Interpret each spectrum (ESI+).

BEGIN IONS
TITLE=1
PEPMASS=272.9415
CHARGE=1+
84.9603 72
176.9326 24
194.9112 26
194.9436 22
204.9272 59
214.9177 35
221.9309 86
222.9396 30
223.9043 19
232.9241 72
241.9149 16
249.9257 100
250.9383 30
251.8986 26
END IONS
Reads as inorganic or metal-containing ion. Estimated probability 0.80. tR 12 s.

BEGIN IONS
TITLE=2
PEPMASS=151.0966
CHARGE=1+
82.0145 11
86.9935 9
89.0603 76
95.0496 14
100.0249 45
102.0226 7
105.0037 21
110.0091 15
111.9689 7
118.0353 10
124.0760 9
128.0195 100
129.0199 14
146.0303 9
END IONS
Composition C6H15O4+; not identified further. Much of the strong signal is not assigned to this ion. tR 25 s.

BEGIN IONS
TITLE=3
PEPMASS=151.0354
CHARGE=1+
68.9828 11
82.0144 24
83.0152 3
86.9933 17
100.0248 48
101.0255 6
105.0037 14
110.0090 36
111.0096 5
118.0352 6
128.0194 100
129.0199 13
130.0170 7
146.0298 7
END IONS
Reads as magnesium adduct ion (MgC5H7N2O2+). Estimated probability 0.79. tR 13 s.

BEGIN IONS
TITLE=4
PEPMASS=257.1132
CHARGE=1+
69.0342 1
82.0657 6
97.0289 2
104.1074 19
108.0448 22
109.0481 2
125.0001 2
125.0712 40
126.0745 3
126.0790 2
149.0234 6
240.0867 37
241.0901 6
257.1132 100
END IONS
Tentatively 1-(beta-Ribofuranosyl)-1,4-dihydronicotinamide, NC(=O)C1=CN(C2OC(CO)C(O)C2O)C=CC1 (C11H16N2O5, [M+H]+). Likely class: Organooxygen compounds. Estimated probability 0.53. tR 22 s.
Peak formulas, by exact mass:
82.0657 C5H8N+
97.0289 C5H5O2+
104.1074 C5H14NO+
108.0448 C6H6NO+
125.0712 C6H9N2O+
149.0234 C8H5O3+
240.0867 C11H14NO5+
257.1132 precursor
Structure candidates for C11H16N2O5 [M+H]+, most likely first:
1-(beta-Ribofuranosyl)-1,4-dihydronicotinamide, NC(=O)C1=CN(C2OC(CO)C(O)C2O)C=CC1 (53%)
O=C(NC1OC(CO)C(O)C1O)C1=CN=CCC1 (4%)
none of these (43%)

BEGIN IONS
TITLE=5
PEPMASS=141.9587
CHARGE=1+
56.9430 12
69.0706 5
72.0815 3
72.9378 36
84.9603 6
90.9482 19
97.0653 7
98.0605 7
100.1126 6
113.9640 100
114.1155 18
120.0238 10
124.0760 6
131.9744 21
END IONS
Reads as inorganic or metal-containing ion. Estimated probability 0.80. tR 25 s.

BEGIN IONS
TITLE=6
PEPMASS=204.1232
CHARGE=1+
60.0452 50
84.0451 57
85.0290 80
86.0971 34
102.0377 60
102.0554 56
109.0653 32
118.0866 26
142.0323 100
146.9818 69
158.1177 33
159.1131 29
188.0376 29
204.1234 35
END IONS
Composition C9H18NO4+; not identified further. Estimated probability 0.99. tR 21 s.
Peak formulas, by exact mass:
60.0452 C2H6NO+
84.0451 C4H6NO+
85.0290 C4H5O2+
86.0971 C5H12N+
102.0554 C4H8NO2+
109.0653 C7H9O+
118.0866 C5H12NO2+
158.1177 C8H16NO2+
204.1234 precursor

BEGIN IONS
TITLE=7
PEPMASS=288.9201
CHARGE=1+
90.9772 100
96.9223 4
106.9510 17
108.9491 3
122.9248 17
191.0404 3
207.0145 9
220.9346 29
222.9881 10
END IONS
Reads as inorganic or metal-containing ion. Estimated probability 0.80. tR 13 s.

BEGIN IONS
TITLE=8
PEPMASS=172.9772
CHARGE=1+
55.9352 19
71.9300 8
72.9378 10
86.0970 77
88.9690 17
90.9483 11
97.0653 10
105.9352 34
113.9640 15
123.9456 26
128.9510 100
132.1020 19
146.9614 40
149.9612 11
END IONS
Reads as inorganic or metal-containing ion. Estimated probability 0.80. tR 21 s.

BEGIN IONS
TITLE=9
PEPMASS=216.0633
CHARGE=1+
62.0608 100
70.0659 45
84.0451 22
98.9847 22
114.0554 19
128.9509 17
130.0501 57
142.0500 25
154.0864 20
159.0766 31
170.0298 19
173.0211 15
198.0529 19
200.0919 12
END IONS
Likely glycerol-3-phosphoethanolamine, NCCOP(=O)(O)OCC(O)CO (C5H14NO6P, [M+H]+). Estimated probability 0.87. tR 16 s.
Peak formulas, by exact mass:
62.0608 C2H8NO+
70.0659 C4H8N+
84.0451 C4H6NO+
98.9847 H4O4P+
114.0554 C5H8NO2+
130.0501 C5H8NO3+
173.0211 C3H10O6P+
198.0529 C5H13NO5P+
Structure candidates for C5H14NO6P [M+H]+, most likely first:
glycerol-3-phosphoethanolamine, NCCOP(=O)(O)OCC(O)CO (87%)
none of these (13%)

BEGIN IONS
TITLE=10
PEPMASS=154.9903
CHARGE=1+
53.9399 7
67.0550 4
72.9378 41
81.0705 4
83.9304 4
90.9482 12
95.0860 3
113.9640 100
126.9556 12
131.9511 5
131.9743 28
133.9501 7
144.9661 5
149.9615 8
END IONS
Reads as inorganic or metal-containing ion. Estimated probability 0.80. tR 10 s.

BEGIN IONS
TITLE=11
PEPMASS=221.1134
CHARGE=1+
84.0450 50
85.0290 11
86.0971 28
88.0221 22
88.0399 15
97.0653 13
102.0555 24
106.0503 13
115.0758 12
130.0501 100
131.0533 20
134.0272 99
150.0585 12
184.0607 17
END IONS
Tentative composition C8H17N2O5+. Estimated probability 0.70. tR 22 s.
Peak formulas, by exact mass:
84.0450 C4H6NO+
85.0290 C4H5O2+
86.0971 C5H12N+
88.0399 C3H6NO2+
97.0653 C6H9O+
102.0555 C4H8NO2+
106.0503 C3H8NO3+
115.0758 C6H11O2+
130.0501 C5H8NO3+
Structure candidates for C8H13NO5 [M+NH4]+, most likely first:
2-(propanoylamino)pentanedioic acid, CCC(=O)NC(CCC(=O)O)C(=O)O (19%)
2-(butanoylamino)butanedioic acid, CCCC(=O)NC(CC(=O)O)C(=O)O (5%)
none of these (76%)

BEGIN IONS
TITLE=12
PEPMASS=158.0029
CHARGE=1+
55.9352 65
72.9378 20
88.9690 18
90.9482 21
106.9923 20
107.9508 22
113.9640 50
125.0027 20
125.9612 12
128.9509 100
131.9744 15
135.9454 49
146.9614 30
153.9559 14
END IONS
Reads as inorganic or metal-containing ion. Estimated probability 0.80. tR 8 s.

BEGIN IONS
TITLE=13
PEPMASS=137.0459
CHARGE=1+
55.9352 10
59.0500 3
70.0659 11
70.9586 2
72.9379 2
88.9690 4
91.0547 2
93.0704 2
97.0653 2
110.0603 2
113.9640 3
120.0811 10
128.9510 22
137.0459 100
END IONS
Tentative composition C5H5N4O+. This scan alone may not settle the call. tR 28 s.

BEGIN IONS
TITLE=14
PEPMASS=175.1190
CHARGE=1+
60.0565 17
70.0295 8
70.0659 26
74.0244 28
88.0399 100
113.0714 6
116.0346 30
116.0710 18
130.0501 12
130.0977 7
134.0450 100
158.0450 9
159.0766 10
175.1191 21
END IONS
Likely Arginine, NC(N)=NCCCC(N)C(=O)O (C6H14N4O2, [M+H]+). Likely class: Carboxylic acids and derivatives. Estimated probability 0.76. tR 18 s.
Peak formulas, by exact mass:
70.0295 C3H4NO+
70.0659 C4H8N+
74.0244 C2H4NO2+
88.0399 C3H6NO2+
113.0714 C5H9N2O+
116.0710 C5H10NO2+
130.0977 C5H12N3O+
175.1191 precursor
Structure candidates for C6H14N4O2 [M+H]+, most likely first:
Arginine, NC(N)=NCCCC(N)C(=O)O (76%)
none of these (24%)

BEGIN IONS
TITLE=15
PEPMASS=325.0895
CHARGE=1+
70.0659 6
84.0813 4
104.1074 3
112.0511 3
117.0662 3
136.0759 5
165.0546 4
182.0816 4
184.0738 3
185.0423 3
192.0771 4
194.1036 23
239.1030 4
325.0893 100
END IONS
Fragments with one fitting formula: 136.0759 C8H10NO+, 117.0662 C4H9N2O2+, 112.0511 C4H6N3O+, 104.1074 C5H14NO+, 84.0813 C5H10N+. Commonly read as 136.0759 (tyrosine immonium), 84.0813 (lysine or pipecolate immonium), though other structures fit. tR 29 s.

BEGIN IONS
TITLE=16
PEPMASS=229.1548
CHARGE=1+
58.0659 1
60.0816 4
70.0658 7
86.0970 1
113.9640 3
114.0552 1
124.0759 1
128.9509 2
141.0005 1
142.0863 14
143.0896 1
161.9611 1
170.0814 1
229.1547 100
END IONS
Tentatively Tmap, CC(C(=O)N1CCCC1C(=O)[O-])[N+](C)(C)C (C11H21N2O3, [M]+). Likely class: Carboxylic acids and derivatives. Estimated probability 0.67. tR 23 s.
Peak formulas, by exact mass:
58.0659 C3H8N+
60.0816 C3H10N+
70.0658 C4H8N+
86.0970 C5H12N+
114.0552 C5H8NO2+
124.0759 C7H10NO+
142.0863 C7H12NO2+
170.0814 C8H12NO3+
229.1547 precursor
Structure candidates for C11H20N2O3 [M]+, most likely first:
Tmap, CC(C(=O)N1CCCC1C(=O)[O-])[N+](C)(C)C (67%)
none of these (33%)

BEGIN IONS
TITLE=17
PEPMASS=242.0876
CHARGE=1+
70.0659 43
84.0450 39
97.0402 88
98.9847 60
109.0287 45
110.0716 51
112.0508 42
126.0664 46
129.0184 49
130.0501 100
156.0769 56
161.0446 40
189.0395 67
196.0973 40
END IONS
Fragments with one fitting formula: 156.0769 C6H10N3O2+, 126.0664 C5H8N3O+, 112.0508 C4H6N3O+, 110.0716 C5H8N3+, 97.0402 C4H5N2O+. Commonly read as 110.0716 (histidine immonium), though other structures fit. tR 19 s.

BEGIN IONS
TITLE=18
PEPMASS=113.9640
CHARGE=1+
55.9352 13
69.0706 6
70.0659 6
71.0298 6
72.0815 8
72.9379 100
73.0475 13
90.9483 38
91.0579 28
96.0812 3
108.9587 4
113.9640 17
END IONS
Reads as iron adduct ion (FeC2H4NO+). Estimated probability 0.97. tR 24 s.

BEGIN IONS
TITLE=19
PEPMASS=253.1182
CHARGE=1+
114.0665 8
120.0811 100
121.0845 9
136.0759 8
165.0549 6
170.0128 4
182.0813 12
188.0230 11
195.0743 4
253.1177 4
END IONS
Tentatively Ser-phe, NC(CO)C(=O)NC(Cc1ccccc1)C(=O)O or a related isomer (C12H16N2O4, [M+H]+). Likely class: Carboxylic acids and derivatives. Estimated probability 0.58. tR 27 s.
Peak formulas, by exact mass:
120.0811 C8H10N+
136.0759 C8H10NO+
165.0549 C9H9O3+
182.0813 C9H12NO3+
253.1177 precursor

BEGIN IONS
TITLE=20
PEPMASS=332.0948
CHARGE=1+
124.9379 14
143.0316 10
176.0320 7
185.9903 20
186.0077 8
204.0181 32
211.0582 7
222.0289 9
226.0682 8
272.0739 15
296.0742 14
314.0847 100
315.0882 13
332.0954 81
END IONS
[M+Na]+ of C11H19NO9; probably N-acetylneuraminate, CC(=O)NC1C(O)CC(O)(C(=O)O)OC1C(O)C(O)CO or a near isomer. Estimated probability 0.74. tR 17 s.
Peak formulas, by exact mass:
143.0316 C4H8NaO4+
211.0582 C8H12NaO5+
226.0682 C8H13NNaO5+
272.0739 C9H15NNaO7+
314.0847 C11H17NNaO8+
332.0954 precursor
Structure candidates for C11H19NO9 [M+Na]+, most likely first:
N-acetylneuraminate, CC(=O)NC1C(O)CC(O)(C(=O)O)OC1C(O)C(O)CO (35%)
CC(=O)NC(O)(CC(=O)C(=O)O)CC(O)C(O)C(O)CO (6%)
CC(=O)NC1CC(O)(C(=O)O)OC(C(O)C(O)CO)C1O (6%)
CC(=O)N(O)C1C(O)CC(O)(C(=O)O)OC1CC(O)CO (6%)
none of these (47%)

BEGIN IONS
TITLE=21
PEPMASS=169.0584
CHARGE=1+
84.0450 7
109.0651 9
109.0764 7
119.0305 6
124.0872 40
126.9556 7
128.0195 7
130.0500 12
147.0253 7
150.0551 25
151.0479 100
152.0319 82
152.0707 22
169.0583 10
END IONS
Tentatively Glutamine, NC(=O)CCC(N)C(=O)O (C5H10N2O3, [M+Na]+). Estimated probability 0.58. tR 16 s.
Peak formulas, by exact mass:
84.0450 C4H6NO+
130.0500 C5H8NO3+
151.0479 C5H8N2NaO2+
152.0319 C5H7NNaO3+
169.0583 precursor
Structure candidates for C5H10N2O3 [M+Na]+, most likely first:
Glutamine, NC(=O)CCC(N)C(=O)O (58%)
none of these (42%)

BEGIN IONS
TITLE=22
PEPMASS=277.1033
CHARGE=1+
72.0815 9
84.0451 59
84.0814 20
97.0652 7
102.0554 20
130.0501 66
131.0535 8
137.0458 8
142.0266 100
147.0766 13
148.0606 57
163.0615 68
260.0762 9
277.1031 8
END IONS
Tentatively .gamma.-Glutamyl-L-glutamic Acid, NC(CCC(=O)NC(CCC(=O)O)C(=O)O)C(=O)O (C10H16N2O7, [M+H]+). Likely class: Carboxylic acids and derivatives. Estimated probability 0.58. tR 19 s.
Peak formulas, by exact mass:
72.0815 C4H10N+
84.0451 C4H6NO+
84.0814 C5H10N+
97.0652 C6H9O+
102.0554 C4H8NO2+
130.0501 C5H8NO3+
142.0266 C6H6O4+•
147.0766 C5H11N2O3+
148.0606 C5H10NO4+
260.0762 C10H14NO7+
277.1031 precursor
Structure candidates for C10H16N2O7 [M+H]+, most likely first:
.gamma.-Glutamyl-L-glutamic Acid, NC(CCC(=O)NC(CCC(=O)O)C(=O)O)C(=O)O (58%)
Glu-glu, NC(CCC(=O)O)C(=O)NC(CCC(=O)O)C(=O)O (11%)
2-[(4-amino-1-carboxy-4-oxobutyl)amino]pentanedioic acid, NC(=O)CCC(NC(CCC(=O)O)C(=O)O)C(=O)O (3%)
none of these (28%)

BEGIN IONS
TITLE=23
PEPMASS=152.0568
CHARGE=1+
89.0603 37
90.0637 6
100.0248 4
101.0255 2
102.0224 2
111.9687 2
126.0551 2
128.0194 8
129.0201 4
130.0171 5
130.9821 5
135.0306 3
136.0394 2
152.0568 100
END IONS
Tentative composition C5H6N5O+. tR 23 s.

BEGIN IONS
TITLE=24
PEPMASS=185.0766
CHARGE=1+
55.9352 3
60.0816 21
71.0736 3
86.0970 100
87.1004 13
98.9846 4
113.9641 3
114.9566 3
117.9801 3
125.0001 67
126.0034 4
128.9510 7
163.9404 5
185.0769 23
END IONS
Composition C5H15NO4P+; not identified further. Likely class: Organonitrogen compounds. The selected precursor is its M+1 isotope peak. Estimated probability 0.98. tR 22 s.

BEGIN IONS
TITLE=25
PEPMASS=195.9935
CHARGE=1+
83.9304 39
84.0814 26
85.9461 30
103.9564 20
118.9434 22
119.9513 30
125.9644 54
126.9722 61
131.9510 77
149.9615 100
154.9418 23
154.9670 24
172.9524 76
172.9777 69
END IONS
Reads as inorganic or metal-containing ion. Estimated probability 0.80. tR 12 s.

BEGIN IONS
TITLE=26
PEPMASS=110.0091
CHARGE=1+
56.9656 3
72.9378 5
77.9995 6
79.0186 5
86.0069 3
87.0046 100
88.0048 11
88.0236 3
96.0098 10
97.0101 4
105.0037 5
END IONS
Reads as magnesium adduct ion (MgC3H4NO2+). Estimated probability 0.94. tR 19 s.

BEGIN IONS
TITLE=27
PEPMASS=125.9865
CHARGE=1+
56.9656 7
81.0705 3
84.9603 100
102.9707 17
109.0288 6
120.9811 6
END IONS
Reads as calcium adduct ion (CaC3H4NO2+). Estimated probability 0.65. tR 29 s.

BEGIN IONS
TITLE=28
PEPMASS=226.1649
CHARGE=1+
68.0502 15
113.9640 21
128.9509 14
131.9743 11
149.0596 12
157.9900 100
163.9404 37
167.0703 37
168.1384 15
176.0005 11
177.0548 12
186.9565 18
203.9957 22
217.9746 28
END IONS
Tentative composition C9H24NO5+. The call may need more than this one scan. Much of the strong signal is not assigned to this ion. tR 28 s.

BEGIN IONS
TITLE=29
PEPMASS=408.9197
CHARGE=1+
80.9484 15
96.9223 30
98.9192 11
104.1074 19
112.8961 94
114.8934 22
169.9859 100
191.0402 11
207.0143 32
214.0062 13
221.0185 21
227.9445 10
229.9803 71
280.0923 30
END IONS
Reads as inorganic or metal-containing ion. Estimated probability 0.80. tR 14 s.

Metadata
Source: Homo sapiens
Acquired on: Q Exactive
Study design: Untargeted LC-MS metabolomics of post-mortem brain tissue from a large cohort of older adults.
This injection: material: brain tissue
Title: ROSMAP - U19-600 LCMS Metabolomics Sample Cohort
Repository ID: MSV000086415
